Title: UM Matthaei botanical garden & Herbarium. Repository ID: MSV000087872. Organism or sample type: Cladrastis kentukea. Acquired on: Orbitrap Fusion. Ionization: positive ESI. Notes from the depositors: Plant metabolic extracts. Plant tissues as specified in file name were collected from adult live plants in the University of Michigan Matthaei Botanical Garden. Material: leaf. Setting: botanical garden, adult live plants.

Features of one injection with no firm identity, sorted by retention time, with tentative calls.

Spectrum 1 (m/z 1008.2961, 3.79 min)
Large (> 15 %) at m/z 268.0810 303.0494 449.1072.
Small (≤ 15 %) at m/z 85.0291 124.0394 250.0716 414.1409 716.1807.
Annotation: Ion formula probably C45H54NO25+. Estimated probability 0.53.
Peak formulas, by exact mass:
  716.1807: C33H34NO17+
  449.1072: C21H21O11+
  414.1409: C18H24NO10+
  303.0494: C15H11O7+
  268.0810: C12H14NO6+
  85.0291: C4H5O2+

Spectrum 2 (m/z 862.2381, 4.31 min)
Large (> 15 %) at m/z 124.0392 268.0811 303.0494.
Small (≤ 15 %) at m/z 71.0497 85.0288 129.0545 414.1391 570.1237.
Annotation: Ion formula probably C39H44NO21+. Estimated probability 0.53.
Peak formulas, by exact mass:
  570.1237: C27H24NO13+
  414.1391: C18H24NO10+
  303.0494: C15H11O7+
  268.0811: C12H14NO6+
  85.0288: C4H5O2+
  71.0497: C4H7O+

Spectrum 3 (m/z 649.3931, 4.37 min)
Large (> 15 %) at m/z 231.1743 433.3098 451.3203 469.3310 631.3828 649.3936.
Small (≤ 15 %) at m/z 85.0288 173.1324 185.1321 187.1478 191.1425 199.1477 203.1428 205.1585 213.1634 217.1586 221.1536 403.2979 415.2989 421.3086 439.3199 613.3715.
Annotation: Ion C36H57O10+, likely [M+H]+ of C36H56O10; structure open. Estimated probability 0.84.
Peak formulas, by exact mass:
  649.3936: C36H57O10+ precursor
  631.3828: C36H55O9+ (loss of H2O)
  613.3715: C36H53O8+ (loss of 2 H2O)
  469.3310: C30H45O4+
  451.3203: C30H43O3+
  439.3199: C29H43O3+
  421.3086: C29H41O2+
  231.1743: C16H23O+
  221.1536: C14H21O2+
  217.1586: C15H21O+
  213.1634: C16H21+
  205.1585: C14H21O+
  203.1428: C14H19O+
  199.1477: C15H19+
  191.1425: C13H19O+
  187.1478: C14H19+
  185.1321: C14H17+
  173.1324: C13H17+
  85.0288: C4H5O2+
